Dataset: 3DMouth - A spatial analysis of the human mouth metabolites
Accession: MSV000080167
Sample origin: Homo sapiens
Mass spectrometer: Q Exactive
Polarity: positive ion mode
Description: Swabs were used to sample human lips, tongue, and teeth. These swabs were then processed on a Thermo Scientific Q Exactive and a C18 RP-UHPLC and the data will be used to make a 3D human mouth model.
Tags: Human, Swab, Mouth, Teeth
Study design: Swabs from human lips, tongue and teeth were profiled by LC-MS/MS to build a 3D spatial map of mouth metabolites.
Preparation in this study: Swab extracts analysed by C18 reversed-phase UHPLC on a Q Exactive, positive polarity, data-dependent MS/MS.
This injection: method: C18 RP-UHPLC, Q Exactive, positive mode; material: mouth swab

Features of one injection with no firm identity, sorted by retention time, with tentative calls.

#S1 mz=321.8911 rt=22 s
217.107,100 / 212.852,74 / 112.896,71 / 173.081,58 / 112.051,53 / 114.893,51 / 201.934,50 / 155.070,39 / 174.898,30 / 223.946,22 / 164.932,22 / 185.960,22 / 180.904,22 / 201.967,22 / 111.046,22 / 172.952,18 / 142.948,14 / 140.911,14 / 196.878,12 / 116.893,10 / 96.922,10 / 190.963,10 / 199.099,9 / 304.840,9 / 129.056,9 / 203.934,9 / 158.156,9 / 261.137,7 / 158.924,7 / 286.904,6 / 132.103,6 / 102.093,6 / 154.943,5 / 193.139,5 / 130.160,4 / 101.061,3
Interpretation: Reads as inorganic or metal-containing ion. A better scan would help confirm this. Confidence 0.55.

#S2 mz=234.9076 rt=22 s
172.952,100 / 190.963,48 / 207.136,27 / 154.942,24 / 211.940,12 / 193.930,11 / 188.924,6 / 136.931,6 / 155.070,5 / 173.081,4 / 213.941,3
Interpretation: Reads as iron adduct ion (FeC5H4O5Cl+). Confidence 0.70.

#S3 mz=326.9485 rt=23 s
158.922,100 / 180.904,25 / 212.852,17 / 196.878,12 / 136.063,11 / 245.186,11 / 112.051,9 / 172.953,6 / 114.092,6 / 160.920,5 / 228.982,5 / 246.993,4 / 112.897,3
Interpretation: Reads as inorganic or metal-containing ion. Confidence 0.80.

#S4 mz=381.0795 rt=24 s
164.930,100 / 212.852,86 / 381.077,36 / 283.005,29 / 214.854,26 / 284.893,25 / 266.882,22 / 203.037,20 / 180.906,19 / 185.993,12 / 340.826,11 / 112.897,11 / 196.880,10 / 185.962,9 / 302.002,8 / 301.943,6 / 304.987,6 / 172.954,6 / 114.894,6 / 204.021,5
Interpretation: Reads as inorganic or metal-containing ion. A better scan would help confirm this. Confidence 0.61.

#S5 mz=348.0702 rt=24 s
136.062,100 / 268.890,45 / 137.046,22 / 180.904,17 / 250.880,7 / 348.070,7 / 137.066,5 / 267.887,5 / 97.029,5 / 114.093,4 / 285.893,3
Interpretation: Reads as inorganic or metal-containing ion. Confidence 0.80.

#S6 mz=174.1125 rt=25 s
174.112,100 C8H16NO3+ (precursor) / 114.092,17 C6H12NO+ (loss of C2H4O2) / 100.076,14 C5H10NO+ (loss of C3H6O2) / 116.071,4 C5H10NO2+ (loss of C3H6O) / 84.960,4 / 151.937,4 / 165.007,3 / 115.100,3 / 100.991,3 / 119.002,3 / 155.070,2 / 146.081,2 C6H12NO3+ (loss of C2H4) / 111.044,2 C6H7O2+ (loss of C2H9NO) / 130.086,2 C6H12NO2+ (loss of C2H4O) / 130.098,2 / 84.045,1 C4H6NO+ (loss of C4H10O2) / 158.092,1 / 129.055,1 C6H9O3+ (loss of C2H7N) / 92.901,1 / 102.971,1 / 128.951,1 / 133.927,1 / 146.996,1 / 101.060,1 C5H9O2+ (loss of C3H7NO) / 113.964,1 / 83.050,1 C5H7O+ (loss of C3H9NO2) / 87.045,1 C4H7O2+ (loss of C4H9NO) / 130.050,1 C5H8NO3+ (loss of C3H8) / 128.143,1 / 146.961,1 / 101.079,1 / 120.981,1 / 123.946,1 / 131.974,1 / 112.076,1
Interpretation: C8H16NO3+; most likely C8H15NO3 as [M+H]+. No structure assigned. Confidence 0.88.

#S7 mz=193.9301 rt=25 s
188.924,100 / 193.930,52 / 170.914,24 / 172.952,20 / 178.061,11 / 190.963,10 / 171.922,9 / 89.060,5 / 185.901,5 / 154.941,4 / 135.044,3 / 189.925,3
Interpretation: Reads as iron adduct ion (FeC3H5NO3Cl+). Confidence 0.96.

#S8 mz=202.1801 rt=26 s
202.180,100 C11H24NO2+ (precursor) / 102.092,45 C5H12NO+ / 85.029,43 C4H5O2+ / 145.050,7 / 138.055,3 / 114.092,3 C6H12NO+ (loss of C5H12O) / 103.095,3 / 85.065,2 C5H9O+ / 123.117,2 C9H15+ (loss of C2H9NO2) / 144.102,2 / 146.118,2 / 84.081,2 / 179.991,1 / 130.159,1
Interpretation: [M+H]+ of C11H23NO2; best candidate, uncertain: 4-Hydroxy-1-(2-hydroxyethyl)-2,2,6,6-tetramethylpiperidine, CC1(C)CC(O)CC(C)(C)N1CCO. Confidence 0.67.
Candidates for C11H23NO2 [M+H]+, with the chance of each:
- 4-Hydroxy-1-(2-hydroxyethyl)-2,2,6,6-tetramethylpiperidine, CC1(C)CC(O)CC(C)(C)N1CCO (67%)
- other (33%)

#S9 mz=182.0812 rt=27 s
136.076,100 C8H10NO+ tyrosine immonium / 159.013,53 / 165.055,43 C9H9O3+ (loss of NH3) / 113.964,38 / 123.044,37 C7H7O2+ (loss of C2H5NO) / 119.049,23 C8H7O+ (loss of CH5NO2) / 147.044,20 C9H7O2+ (loss of H2O + NH3) / 131.974,19 / 130.982,11 / 137.079,10 / 159.969,9 / 116.966,8 / 91.055,8 C7H7+ benzyl/tropylium / 144.997,8 / 141.959,6 / 160.013,6 / 166.058,6 / 182.081,4 C9H12NO3+ (precursor) / 156.997,4 / 95.050,4 / 124.047,3
Interpretation: [M+H]+ of C9H11NO3, probably Tyrosine, NC(Cc1ccc(O)cc1)C(=O)O. Confidence 0.84.
Candidates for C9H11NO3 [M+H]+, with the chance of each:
- Tyrosine, NC(Cc1ccc(O)cc1)C(=O)O (84%)
- other (16%)

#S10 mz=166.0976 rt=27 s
149.071,100 C8H9N2O+ (loss of NH3) / 121.076,11 C7H9N2+ (loss of CH3NO) / 150.074,10 / 124.076,7 C7H10NO+ (loss of CH2N2) / 144.997,6 / 166.097,6 C8H12N3O+ (precursor) / 120.081,5 / 106.065,3 / 123.092,3 / 130.982,3
Interpretation: C8H12N3O+; most likely C8H11N3O as [M+H]+. No structure assigned. Confidence 0.83.
Candidates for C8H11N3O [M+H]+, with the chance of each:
- (3-amino-4-methylphenyl)urea, Cc1ccc(NC(N)=O)cc1N (25%)
- (5-amino-2-methylphenyl)urea, Cc1ccc(N)cc1NC(N)=O (11%)
- (3-amino-2-methylphenyl)urea, Cc1c(N)cccc1NC(N)=O (3%)
- other (61%)

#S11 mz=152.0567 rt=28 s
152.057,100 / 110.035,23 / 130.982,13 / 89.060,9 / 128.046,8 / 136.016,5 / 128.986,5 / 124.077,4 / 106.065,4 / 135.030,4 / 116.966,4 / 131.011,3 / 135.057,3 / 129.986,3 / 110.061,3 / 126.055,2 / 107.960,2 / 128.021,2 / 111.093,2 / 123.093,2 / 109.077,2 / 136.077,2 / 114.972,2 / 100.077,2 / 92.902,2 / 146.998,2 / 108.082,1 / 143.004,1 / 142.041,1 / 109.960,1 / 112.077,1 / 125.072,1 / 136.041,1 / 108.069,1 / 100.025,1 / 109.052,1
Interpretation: The ion is C5H6N5O+.

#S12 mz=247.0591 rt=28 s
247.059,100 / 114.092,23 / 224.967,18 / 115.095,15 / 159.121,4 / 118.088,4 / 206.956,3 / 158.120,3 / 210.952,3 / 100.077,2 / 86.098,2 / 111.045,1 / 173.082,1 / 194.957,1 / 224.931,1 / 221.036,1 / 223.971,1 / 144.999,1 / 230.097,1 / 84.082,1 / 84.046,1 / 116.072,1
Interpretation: Ion formula probably C9H12KN4O2+. Another ion of the same compound would help confirm this.

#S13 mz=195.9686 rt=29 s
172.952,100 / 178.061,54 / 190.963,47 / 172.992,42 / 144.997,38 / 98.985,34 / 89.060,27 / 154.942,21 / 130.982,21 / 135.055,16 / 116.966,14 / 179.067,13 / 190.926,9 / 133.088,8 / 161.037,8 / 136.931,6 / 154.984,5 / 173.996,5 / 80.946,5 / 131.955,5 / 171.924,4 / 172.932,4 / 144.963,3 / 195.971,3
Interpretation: Reads as inorganic or metal-containing ion. A better scan would help confirm this. Confidence 0.78.

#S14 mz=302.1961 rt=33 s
302.196,100 C15H28NO5+ (precursor) / 102.092,66 C5H12NO+ / 202.110,54 / 127.039,20 C6H7O3+ / 123.117,20 C9H15+ / 162.076,14 C6H12NO4+ / 145.051,12 C6H9O4+ / 112.052,9 / 114.093,8 C6H12NO+ / 155.071,7 / 84.082,6 C5H10N+ / 203.113,6 / 172.954,4 / 154.942,2 / 81.071,2
Interpretation: [M+H]+ of C15H27NO5; best candidate, uncertain: CC1(C)CC(O)CC(C)(C)N1CCOC(=O)CCC(=O)O. Confidence 0.50.
Candidates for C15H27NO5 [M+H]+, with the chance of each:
- CC1(C)CC(O)CC(C)(C)N1CCOC(=O)CCC(=O)O (50%)
- other (50%)

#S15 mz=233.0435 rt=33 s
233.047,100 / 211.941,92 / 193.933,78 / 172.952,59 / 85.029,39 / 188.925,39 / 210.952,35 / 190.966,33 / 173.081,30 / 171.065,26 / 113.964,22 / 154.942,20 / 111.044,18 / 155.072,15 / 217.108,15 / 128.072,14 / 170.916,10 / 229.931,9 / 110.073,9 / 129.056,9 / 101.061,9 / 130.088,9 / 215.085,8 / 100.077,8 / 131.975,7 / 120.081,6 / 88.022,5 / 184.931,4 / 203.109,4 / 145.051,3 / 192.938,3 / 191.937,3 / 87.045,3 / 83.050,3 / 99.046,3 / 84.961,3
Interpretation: Ion formula probably C8H10KN4O2+. Another ion of the same compound would help confirm this. Much of the strong signal is not assigned to this ion.

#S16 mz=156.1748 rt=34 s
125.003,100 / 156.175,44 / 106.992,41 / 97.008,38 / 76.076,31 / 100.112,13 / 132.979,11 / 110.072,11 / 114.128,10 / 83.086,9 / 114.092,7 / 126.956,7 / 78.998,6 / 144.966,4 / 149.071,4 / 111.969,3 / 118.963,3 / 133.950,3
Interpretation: The ion is C10H22N+. Much of the strong signal is not assigned to this ion.
